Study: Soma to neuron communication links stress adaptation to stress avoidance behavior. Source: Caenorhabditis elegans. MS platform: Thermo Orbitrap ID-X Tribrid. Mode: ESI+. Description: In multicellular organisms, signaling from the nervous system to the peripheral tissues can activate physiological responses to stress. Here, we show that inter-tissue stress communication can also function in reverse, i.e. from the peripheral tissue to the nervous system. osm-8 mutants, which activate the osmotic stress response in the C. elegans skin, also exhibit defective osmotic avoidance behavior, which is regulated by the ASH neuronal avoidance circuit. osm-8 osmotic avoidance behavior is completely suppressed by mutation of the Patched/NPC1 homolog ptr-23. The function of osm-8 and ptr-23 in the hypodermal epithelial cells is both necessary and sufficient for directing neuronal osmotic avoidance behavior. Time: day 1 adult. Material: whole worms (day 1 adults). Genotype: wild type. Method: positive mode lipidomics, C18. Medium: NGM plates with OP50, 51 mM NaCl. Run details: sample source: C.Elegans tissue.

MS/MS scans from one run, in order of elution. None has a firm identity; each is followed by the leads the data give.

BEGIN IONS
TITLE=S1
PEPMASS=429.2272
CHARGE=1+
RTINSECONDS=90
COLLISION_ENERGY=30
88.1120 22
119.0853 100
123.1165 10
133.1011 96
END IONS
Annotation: Ion formula probably C25H33O6+.
Assigned peaks: 119.0853 = C9H11+; 123.1165 = C9H15+; 133.1011 = C10H13+

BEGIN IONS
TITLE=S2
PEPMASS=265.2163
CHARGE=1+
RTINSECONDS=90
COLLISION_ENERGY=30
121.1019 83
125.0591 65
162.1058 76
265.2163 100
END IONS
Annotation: Ion formula probably C17H29O2+. This scan alone may not settle the call.
Assigned peaks: 121.1019 = C9H13+; 125.0591 = C7H9O2+; 265.2163 = C17H29O2+ precursor

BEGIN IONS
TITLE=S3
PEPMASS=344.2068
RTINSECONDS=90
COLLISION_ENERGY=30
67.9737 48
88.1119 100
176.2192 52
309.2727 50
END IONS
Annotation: Ion formula probably C17H30NO6+. This scan alone may not settle the call. Much of the strong signal is not assigned to this ion. The spectrum may be mixed.
